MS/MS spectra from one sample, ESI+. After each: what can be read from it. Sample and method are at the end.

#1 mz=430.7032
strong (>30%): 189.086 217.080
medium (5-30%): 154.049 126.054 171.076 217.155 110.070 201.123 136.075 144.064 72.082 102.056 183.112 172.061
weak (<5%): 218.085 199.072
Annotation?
Fragments with one fitting formula: 144.064 C6H10NO3+, 110.070 C5H8N3+. RT 83 s.

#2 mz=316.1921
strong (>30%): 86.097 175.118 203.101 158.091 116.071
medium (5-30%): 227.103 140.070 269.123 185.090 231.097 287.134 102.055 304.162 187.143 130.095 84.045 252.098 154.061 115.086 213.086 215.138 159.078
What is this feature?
Fragments with one fitting formula: 140.070 C7H10NO2+, 116.071 C5H10NO2+, 115.086 C5H11N2O+, 102.055 C4H8NO2+. RT 79 s.

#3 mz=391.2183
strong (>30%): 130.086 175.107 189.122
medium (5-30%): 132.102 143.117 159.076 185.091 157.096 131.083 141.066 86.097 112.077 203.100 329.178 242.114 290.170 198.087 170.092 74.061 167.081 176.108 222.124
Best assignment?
Best ion formula, uncertain: C16H31N4O7+. RT 75 s.
Assigned peaks: 86.097 C5H12N+; 130.086 C6H12NO2+; 132.102 C6H14NO2+; 141.066 C6H9N2O2+; 143.117 C7H15N2O+; 157.096 C7H13N2O2+; 159.076 C6H11N2O3+; 167.081 C8H11N2O2+; 170.092 C7H12N3O2+; 185.091 C8H13N2O3+; 189.122 C8H17N2O3+; 290.170 C12H24N3O5+
Chance of each structure for C16H30N4O7 [M+H]+: CC(C)CC(NC(=O)CNC(=O)C(NC(=O)C(N)C(C)O)C(C)O)C(=O)O (in silico) 0.08; CCC(C)C(NC(=O)CNC(=O)C(NC(=O)C(N)C(C)O)C(C)O)C(=O)O (in silico) 0.05; something else 0.87

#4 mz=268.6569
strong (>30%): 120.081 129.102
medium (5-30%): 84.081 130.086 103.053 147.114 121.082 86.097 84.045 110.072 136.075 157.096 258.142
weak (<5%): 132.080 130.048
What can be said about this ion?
Unassigned. RT 92 s.

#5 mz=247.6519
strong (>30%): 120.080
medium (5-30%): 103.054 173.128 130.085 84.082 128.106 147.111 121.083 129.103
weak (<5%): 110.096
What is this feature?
Not annotated. RT 94 s.

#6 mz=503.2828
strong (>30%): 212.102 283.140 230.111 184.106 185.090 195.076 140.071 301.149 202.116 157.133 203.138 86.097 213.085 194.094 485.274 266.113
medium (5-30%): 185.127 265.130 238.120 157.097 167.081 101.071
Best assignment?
Ion C21H39N6O8+, likely [M+H]+ of C21H38N6O8; structure open. Likely class: Carboxylic acids and derivatives. RT 78 s.
Assigned peaks: 86.097 C5H12N+; 140.071 C7H10NO2+; 157.097 C7H13N2O2+; 157.133 C8H17N2O+; 167.081 C8H11N2O2+; 185.090 C6H11N5O2+•; 185.127 C9H17N2O2+; 194.094 C11H14O3+•; 195.076 C9H11N2O3+; 203.138 C9H19N2O3+; 212.102 C9H14N3O3+; 213.085 C9H13N2O4+; 283.140 C14H21NO5+•; 301.149 C12H21N4O5+
Chance of each structure for C21H38N6O8 [M+H]+: CC(C)CC(NC(=O)C(C)NC(=O)C(NC(=O)C(N)CCC(N)=O)C(C)O)C(=O)NC(C)C(=O)O (in silico) 0.13; something else 0.87

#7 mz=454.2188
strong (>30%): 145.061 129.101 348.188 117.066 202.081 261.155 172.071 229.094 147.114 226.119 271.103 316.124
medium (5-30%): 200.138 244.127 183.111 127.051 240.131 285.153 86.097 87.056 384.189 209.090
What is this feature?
No annotation. RT 69 s.

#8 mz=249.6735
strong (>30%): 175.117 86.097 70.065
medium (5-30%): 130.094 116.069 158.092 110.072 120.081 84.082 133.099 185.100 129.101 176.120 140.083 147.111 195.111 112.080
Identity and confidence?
Not annotated. RT 73 s.

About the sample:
Species: Mus musculus
Acquired on: impact
Method: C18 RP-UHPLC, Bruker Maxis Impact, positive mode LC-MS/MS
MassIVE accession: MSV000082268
